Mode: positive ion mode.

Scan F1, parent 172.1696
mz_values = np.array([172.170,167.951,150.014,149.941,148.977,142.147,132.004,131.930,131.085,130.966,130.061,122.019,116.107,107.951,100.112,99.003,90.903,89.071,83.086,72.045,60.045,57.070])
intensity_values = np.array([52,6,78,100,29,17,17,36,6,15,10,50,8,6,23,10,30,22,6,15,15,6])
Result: C10H22NO+; most likely C10H21NO as [M+H]+. No structure assigned. Much of the strong signal is not assigned to this ion. Retention 205 s.

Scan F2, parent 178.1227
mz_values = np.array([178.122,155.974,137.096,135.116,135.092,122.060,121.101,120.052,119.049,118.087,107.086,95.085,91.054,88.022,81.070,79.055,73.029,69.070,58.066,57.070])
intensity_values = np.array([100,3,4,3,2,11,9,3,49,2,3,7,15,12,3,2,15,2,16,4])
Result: C11H16NO+; most likely C11H16NO as [M]+. No structure assigned. (p = 0.83). Retention 206 s.
Structure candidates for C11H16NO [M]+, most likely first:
(2-formylphenyl)methyl-trimethylazanium, C[N+](C)(C)Cc1ccccc1C=O 0.24
trimethyl(phenacyl)azanium, C[N+](C)(C)CC(=O)c1ccccc1 0.14
(3-formylphenyl)methyl-trimethylazanium, C[N+](C)(C)Cc1cccc(C=O)c1 0.12
(4-formylphenyl)methyl-trimethylazanium, C[N+](C)(C)Cc1ccc(C=O)cc1 0.10
other 0.40

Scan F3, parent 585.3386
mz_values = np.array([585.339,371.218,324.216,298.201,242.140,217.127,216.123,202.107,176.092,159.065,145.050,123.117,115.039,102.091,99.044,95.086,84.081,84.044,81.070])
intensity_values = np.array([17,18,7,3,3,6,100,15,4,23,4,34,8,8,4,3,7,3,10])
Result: Best ion formula, uncertain: C29H49N2O10+. (p = 0.58). Retention 207 s.

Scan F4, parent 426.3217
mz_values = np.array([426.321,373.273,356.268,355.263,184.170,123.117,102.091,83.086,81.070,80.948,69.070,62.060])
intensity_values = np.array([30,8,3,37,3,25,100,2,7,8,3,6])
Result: C24H44NO5+; most likely C24H43NO5 as [M+H]+. No structure assigned. (p = 0.74). Retention 207 s.

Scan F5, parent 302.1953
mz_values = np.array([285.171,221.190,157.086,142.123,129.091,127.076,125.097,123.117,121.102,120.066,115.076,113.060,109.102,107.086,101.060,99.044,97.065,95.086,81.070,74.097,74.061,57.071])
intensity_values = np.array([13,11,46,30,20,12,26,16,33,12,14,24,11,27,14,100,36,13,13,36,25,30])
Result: Best ion formula, uncertain: C15H28NO5+. (p = 0.83). Retention 207 s.

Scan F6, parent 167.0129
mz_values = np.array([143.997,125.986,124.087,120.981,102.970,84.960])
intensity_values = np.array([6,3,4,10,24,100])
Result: Likely inorganic or metal-containing ion. (p = 0.80). Retention 207 s.

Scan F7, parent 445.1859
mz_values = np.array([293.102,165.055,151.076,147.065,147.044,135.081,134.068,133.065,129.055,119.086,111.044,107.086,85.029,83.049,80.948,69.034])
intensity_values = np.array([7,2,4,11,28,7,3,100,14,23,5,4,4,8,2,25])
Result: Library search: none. Formula candidates: C24H29O8+ (93% of fragment height). By mass alone: 119.086 C9H11+, 69.034 C4H5O+. Retention 207 s.

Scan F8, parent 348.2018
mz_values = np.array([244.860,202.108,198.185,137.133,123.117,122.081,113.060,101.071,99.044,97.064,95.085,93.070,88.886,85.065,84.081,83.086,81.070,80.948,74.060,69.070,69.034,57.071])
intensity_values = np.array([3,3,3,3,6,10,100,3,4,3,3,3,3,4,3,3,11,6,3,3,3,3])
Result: Assigned ions: 123.117 C9H15+, 113.060 C6H9O2+, 85.065 C5H9O+, 81.070 C6H9+. C16H30NO7+; most likely C16H26O7 as [M+NH4]+. No structure assigned. (p = 0.78). Retention 208 s.
Structure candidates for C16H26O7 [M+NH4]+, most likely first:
Tetraethylene glycol dimethacrylate, C=C(C)C(=O)OCCOCCOCCOCCOC(=O)C(=C)C 0.51
other 0.49

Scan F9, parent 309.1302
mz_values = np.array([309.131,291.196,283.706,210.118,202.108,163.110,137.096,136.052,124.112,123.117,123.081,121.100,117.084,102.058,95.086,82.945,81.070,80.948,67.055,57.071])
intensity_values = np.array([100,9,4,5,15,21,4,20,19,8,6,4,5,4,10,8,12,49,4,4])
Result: Best ion formula, uncertain: C14H22NaO6+. The call may need more than this one scan. Retention 209 s.

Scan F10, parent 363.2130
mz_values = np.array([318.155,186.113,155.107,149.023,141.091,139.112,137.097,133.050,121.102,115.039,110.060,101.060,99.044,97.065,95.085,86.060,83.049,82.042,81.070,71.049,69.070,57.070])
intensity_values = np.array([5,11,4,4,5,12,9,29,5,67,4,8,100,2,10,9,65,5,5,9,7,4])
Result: Best ion formula, uncertain: C19H32NaO5+. Another ion of the same compound would help confirm this. (p = 0.61). Retention 210 s.

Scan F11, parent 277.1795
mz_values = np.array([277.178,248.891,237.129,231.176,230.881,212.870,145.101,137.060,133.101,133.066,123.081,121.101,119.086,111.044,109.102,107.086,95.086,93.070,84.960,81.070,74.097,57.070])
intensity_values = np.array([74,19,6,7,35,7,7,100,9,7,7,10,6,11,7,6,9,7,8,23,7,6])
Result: C17H25O3+; most likely C17H24O3 as [M+H]+. No structure assigned. (p = 0.74). Retention 211 s.

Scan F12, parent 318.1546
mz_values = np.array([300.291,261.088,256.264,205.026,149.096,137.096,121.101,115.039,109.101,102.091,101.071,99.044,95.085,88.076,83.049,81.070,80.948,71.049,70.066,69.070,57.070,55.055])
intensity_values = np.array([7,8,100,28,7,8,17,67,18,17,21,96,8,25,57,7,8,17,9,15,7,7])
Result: Best ion formula, uncertain: C14H24NO7+. (p = 0.65). Retention 212 s.

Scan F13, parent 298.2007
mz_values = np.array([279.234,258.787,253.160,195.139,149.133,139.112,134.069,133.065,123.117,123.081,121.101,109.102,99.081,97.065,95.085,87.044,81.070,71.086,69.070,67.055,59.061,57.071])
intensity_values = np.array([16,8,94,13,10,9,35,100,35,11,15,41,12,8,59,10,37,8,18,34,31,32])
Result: Peaks explained: 133.065 C9H9O+, 109.102 C8H13+, 95.085 C7H11+, 81.070 C6H9+. Best ion formula, uncertain: C16H28NO4+. (p = 0.63). Retention 212 s.

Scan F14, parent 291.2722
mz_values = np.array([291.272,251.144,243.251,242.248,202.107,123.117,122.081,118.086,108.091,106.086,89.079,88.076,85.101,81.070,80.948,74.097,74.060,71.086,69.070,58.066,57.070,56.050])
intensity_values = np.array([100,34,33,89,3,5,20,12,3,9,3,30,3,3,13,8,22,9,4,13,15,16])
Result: Best ion formula, uncertain: C16H36NO3+. What was isolated is the M+1 isotope of that ion. (p = 0.87). Retention 212 s.

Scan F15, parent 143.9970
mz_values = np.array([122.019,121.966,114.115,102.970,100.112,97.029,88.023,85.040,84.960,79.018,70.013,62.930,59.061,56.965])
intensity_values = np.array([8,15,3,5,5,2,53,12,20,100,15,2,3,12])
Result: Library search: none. No formula scored well. By mass alone: 79.018 C5H3O+. Retention 212 s.

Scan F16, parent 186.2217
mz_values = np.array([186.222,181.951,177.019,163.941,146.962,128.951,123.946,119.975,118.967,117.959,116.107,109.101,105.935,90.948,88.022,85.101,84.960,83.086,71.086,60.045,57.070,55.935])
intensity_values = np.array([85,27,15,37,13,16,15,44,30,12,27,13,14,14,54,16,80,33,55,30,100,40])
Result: Ion formula C12H28N+; adduct and structure open. Retention 213 s.

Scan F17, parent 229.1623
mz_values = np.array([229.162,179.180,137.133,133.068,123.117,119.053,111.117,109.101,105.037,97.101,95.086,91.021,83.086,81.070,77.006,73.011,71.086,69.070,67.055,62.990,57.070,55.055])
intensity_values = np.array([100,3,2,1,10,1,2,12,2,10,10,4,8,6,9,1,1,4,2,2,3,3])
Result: C13H25OS+; most likely C13H24OS as [M+H]+. No structure assigned. (p = 0.81). Retention 215 s.

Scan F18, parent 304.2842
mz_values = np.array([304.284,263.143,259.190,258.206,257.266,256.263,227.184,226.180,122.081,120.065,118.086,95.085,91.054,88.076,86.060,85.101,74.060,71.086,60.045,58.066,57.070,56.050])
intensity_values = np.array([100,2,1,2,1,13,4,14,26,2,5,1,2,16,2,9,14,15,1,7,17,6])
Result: Fragment formulas: 122.081 C4H12NO3+, 88.076 C4H10NO+, 57.070 C4H9+. C17H38NO3+; most likely C17H37NO3 as [M+H]+. No structure assigned. Likely class: Organonitrogen compounds. (p = 0.81). Retention 215 s.
Structure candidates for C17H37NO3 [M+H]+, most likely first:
N,N-bis(2-hydroxyethyl)tridecan-1-amine oxide, CCCCCCCCCCCCC[N+]([O-])(CCO)CCO 0.49
other 0.51

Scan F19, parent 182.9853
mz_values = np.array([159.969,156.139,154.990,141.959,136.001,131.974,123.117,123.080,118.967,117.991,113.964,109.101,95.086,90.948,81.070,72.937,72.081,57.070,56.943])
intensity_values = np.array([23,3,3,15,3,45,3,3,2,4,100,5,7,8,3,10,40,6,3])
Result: Likely iron adduct ion: FeC5H7N2O2+. (p = 0.82). Retention 217 s.

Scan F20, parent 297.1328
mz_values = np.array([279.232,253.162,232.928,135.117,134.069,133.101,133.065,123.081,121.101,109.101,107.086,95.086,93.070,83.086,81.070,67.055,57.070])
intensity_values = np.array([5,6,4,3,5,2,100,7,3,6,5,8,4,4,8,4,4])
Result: C15H21O6+; most likely C15H20O6 as [M+H]+. No structure assigned. (p = 0.74). Retention 217 s.

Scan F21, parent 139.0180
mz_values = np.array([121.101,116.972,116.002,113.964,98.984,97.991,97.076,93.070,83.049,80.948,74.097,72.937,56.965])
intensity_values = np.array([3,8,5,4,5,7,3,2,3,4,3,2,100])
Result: Likely inorganic or metal-containing ion. (p = 0.80). Retention 218 s.

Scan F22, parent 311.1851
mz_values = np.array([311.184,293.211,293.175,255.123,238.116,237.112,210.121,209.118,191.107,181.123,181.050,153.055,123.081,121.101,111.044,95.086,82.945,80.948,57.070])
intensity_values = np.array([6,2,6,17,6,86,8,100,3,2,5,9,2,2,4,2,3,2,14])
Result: Fragment formulas: 293.175 C17H25O4+, 255.123 C13H19O5+, 237.112 C13H17O4+, 209.118 C12H17O3+, 153.055 C8H9O3+, 57.070 C4H9+. C17H27O5+; most likely C17H26O5 as [M+H]+. No structure assigned. (p = 0.82). Retention 218 s.

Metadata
Source given for the study: environmental samples
Instrument: Q Exactive
Preparation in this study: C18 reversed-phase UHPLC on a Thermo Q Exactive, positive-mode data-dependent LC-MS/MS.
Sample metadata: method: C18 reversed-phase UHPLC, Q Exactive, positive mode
Dataset: EMP 500 Metabolomics
